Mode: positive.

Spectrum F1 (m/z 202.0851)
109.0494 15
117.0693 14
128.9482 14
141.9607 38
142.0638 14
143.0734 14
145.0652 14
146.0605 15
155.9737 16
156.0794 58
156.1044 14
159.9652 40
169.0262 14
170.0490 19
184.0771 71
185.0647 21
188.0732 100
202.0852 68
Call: Neutral losses: CH2O2 to 156.0794, C2H4O2 to 142.0638. Low-mass fragments fit 117.0693 C9H9+, 109.0494 C3H9O4+. Observed at 2.1 min.

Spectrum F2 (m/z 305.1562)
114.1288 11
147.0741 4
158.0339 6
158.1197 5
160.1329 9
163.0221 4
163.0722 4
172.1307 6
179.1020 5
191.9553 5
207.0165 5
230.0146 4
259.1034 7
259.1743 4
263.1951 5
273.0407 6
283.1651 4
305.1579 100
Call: Ion formula C12H26NaO7+; adduct and structure open. This ion alone may not settle the call. Observed at 2.5 min.

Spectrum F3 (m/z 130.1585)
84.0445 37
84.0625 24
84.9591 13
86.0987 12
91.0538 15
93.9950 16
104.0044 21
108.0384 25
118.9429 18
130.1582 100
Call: Best ion formula, uncertain: C8H20N+. A better scan would help confirm this. Some main peaks are unassigned, so the spectrum may be mixed. Observed at 2.4 min.

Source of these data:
Organism: Homo sapiens
MS platform: maXis 4G
Preparation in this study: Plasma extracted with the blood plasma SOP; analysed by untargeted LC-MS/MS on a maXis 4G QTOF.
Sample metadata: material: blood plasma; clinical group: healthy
Title: Nobel twin study blood plasma
